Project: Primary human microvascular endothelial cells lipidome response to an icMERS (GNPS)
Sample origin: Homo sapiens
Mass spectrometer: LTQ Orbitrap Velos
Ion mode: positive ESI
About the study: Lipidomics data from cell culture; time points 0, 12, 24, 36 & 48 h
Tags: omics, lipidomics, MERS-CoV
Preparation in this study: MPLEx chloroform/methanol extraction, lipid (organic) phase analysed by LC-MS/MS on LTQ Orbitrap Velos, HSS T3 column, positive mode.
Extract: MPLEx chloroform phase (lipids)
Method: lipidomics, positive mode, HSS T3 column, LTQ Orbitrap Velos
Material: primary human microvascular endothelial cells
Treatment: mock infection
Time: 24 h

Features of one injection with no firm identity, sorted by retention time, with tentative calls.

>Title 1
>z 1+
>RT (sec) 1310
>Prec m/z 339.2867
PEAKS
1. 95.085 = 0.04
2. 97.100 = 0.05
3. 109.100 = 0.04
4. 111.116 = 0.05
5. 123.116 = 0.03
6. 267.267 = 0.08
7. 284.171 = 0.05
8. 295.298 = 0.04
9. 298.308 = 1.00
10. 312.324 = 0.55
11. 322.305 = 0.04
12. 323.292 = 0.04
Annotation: The ion is C21H39O3+. This scan alone may not settle the call. Much of the strong signal is not assigned to this ion.

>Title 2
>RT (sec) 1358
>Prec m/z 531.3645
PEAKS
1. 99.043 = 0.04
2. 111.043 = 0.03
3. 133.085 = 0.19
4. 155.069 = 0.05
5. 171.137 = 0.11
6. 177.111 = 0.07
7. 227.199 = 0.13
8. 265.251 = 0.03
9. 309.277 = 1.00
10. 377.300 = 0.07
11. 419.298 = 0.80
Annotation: Fragment formulas: 309.277 C20H37O2+, 227.199 C14H27O2+, 171.137 C10H19O2+. Ion formula probably C32H51O6+. (p = 0.61)

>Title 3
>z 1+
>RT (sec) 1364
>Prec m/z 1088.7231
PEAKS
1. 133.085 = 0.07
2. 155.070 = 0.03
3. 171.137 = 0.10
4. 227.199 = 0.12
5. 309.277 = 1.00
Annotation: By mass alone: 171.137 C10H19O2+, 133.085 C6H13O3+. Formula: undetermined. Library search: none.

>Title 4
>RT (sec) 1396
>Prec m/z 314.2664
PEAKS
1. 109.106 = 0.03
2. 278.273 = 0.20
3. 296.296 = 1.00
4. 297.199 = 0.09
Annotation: Ion formula probably C18H36NO3+. Much of the strong signal is not assigned to this ion.

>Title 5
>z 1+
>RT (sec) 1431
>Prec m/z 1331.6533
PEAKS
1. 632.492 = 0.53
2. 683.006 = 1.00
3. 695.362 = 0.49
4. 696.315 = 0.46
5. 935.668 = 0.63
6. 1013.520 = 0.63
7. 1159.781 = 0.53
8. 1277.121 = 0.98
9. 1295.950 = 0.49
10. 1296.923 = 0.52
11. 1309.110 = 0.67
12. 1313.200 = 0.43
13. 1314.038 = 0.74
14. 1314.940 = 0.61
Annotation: Ion formula probably C65H103O28+.

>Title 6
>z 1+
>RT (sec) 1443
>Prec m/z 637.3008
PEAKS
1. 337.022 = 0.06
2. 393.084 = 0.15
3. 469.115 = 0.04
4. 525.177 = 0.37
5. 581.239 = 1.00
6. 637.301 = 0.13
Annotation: Mass differences fit C4H8 to 581.239. Ion formula probably C33H51O8P2+. Another ion of the same compound would help confirm this. (p = 0.66)

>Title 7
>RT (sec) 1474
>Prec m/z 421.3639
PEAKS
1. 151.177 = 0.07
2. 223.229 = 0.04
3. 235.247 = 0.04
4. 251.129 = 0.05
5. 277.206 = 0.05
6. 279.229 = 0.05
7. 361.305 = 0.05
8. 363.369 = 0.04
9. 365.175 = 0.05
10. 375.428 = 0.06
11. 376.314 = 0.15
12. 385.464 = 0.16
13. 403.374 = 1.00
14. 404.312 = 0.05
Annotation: The ion is C27H49O3+. This scan alone may not settle the call. Much of the strong signal is not assigned to this ion.

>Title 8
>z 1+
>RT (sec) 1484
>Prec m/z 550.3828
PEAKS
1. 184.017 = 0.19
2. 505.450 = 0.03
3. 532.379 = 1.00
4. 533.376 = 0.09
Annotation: Ion formula probably C28H57NO7P+.

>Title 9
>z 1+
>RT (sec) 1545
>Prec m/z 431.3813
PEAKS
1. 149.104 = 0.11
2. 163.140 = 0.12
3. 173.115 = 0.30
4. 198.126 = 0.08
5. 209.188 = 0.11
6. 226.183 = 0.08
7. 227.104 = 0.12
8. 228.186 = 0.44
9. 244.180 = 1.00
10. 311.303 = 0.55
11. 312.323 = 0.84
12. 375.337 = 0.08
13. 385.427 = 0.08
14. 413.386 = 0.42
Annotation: Formula candidates: C24H51N2O4+, score 0.23. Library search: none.

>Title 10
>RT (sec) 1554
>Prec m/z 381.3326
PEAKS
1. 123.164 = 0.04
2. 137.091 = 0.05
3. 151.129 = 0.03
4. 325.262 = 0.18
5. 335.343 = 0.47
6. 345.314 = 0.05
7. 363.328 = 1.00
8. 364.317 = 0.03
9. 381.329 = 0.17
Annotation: The ion is C24H45O3+. This scan alone may not settle the call.

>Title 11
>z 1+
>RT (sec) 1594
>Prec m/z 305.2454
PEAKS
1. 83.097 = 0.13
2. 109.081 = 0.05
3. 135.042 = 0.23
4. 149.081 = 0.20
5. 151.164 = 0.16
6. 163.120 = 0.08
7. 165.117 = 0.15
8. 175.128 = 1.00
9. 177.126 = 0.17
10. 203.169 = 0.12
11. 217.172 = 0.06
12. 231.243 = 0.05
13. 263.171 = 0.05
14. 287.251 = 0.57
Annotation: The ion is C20H33O2+. This scan alone may not settle the call. Much of the strong signal is not assigned to this ion.

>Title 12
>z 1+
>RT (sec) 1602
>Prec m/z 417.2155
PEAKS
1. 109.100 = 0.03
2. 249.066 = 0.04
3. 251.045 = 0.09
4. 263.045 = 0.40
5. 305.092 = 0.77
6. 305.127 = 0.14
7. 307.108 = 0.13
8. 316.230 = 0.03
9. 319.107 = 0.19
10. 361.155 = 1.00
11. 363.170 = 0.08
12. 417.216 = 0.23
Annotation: Mass differences fit C4H8 to 361.155. Formula candidates: C24H34O4P+, score 0.21. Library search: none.

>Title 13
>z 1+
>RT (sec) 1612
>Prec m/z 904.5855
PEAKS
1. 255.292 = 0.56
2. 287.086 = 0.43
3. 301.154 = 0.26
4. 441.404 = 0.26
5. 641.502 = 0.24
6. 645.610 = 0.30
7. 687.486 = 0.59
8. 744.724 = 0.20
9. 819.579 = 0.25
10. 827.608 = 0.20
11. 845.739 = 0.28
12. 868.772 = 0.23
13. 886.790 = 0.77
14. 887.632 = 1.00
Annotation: Fragments: 301.154 C15H26O4P+, 287.086 C9H20O8P+. Ion formula probably C47H87NO13P+.

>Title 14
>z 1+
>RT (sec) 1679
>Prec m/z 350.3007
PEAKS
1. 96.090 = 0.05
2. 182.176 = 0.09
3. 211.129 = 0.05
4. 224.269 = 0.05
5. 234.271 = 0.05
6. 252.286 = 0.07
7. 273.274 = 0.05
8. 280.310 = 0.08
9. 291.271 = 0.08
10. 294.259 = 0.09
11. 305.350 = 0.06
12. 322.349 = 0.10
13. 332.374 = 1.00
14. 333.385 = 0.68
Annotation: The ion is C20H41NNaO2+. Another ion of the same compound would help confirm this.

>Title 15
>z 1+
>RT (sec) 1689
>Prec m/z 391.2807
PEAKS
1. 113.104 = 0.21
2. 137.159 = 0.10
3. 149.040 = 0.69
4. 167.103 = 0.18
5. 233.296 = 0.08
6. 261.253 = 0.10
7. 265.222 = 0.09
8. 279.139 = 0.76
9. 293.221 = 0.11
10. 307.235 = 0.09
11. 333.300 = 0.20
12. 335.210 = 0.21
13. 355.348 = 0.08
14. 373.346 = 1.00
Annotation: The ion is C24H39O4+. This scan alone may not settle the call. Much of the strong signal is not assigned to this ion.

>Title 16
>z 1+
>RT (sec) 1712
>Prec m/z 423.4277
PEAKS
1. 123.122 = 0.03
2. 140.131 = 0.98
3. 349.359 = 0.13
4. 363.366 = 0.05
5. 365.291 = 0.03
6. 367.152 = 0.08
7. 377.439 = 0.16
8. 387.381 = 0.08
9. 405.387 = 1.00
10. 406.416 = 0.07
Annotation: Ion formula probably C27H55N2O+. This scan alone may not settle the call.

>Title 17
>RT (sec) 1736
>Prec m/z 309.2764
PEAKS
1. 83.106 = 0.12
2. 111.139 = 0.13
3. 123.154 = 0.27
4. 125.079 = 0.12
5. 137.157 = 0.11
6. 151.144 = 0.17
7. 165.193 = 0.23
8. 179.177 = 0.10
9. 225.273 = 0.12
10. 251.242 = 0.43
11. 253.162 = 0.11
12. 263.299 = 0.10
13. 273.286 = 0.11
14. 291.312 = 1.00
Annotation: The ion is C20H37O2+. This scan alone may not settle the call. Much of the strong signal is not assigned to this ion.

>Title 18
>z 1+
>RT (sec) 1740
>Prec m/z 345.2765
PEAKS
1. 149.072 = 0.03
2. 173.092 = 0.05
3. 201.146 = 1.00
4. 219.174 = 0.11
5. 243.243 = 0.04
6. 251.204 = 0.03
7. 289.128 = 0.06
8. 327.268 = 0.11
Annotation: The ion is C23H37O2+. This scan alone may not settle the call.

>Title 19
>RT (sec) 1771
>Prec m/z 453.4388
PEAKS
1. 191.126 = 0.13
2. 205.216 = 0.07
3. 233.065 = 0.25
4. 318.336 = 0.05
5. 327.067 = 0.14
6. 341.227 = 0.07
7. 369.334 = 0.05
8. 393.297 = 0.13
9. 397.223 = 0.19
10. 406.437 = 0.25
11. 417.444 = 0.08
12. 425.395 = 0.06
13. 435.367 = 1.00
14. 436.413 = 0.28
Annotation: Mass differences fit NH3 to 436.413. The ion is C28H57N2O2+. This scan alone may not settle the call. Much of the strong signal is not assigned to this ion.

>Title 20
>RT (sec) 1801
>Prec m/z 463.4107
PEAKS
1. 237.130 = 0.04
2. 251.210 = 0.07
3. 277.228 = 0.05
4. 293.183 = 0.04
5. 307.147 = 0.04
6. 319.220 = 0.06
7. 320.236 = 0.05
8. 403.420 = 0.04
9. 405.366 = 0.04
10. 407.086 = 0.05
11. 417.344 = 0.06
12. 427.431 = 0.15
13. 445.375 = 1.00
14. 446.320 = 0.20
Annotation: The ion is C30H55O3+. This scan alone may not settle the call. Much of the strong signal is not assigned to this ion.

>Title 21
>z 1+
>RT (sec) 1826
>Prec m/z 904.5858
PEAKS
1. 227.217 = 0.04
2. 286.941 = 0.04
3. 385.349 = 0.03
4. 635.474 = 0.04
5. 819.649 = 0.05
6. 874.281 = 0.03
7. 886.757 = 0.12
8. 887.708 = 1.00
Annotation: Ion formula probably C47H87NO13P+. Much of the strong signal is not assigned to this ion.

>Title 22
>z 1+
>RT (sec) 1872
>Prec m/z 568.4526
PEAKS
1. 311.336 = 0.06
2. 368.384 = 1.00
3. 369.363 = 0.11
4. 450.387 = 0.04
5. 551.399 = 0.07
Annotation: The ion is C33H62NO6+. This scan alone may not settle the call.

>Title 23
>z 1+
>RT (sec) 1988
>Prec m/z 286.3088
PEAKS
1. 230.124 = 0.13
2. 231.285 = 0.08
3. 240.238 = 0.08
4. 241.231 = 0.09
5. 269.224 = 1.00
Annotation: Ion formula probably C18H40NO+. This scan alone may not settle the call.

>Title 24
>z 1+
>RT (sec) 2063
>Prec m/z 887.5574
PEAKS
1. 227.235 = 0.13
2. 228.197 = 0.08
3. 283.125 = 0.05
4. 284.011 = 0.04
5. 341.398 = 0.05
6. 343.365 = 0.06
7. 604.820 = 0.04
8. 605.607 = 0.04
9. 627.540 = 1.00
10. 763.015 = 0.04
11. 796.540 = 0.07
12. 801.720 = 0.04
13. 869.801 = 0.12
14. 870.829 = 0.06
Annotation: Ion formula probably C47H84O13P+.

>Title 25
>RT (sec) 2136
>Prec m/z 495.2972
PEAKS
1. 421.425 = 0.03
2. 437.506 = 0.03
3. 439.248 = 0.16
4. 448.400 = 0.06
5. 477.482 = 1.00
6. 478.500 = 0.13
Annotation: Ion formula probably C29H45NaO3P+. Another ion of the same compound would help confirm this.

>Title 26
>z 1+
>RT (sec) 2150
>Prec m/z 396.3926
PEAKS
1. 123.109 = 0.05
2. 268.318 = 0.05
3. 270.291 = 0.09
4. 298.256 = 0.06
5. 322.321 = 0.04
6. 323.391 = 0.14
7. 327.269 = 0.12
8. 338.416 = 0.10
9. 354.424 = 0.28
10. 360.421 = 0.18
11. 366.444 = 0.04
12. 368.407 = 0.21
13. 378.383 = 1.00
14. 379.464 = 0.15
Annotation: Mass differences fit H2O to 378.383. Formula candidates: C24H50N3O+, score 0.19. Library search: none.

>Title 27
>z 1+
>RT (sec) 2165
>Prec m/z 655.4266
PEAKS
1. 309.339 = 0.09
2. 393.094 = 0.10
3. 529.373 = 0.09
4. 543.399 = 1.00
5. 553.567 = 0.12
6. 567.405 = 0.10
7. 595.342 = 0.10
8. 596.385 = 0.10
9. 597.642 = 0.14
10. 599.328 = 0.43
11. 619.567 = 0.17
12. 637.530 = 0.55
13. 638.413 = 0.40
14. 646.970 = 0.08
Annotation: Ion formula probably C38H59N2O7+. Another ion of the same compound would help confirm this.

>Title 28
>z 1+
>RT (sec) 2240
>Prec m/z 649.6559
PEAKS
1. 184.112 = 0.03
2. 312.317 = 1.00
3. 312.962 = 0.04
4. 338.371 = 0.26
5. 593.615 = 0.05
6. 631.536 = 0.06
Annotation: Ion formula probably C42H85N2O2+. This scan alone may not settle the call. Much of the strong signal is not assigned to this ion.

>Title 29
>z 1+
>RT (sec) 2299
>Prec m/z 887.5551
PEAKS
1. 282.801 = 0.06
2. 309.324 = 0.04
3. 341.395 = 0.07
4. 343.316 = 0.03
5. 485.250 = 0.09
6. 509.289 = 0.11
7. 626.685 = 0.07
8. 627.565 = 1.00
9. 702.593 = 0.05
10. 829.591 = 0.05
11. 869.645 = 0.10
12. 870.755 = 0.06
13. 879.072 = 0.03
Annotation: Ion C45H85NaO13P+, likely [M+Na]+ of C45H85O13P; structure open. Likely class: Glycerophospholipids. This scan alone may not settle the call. (p = 0.91)
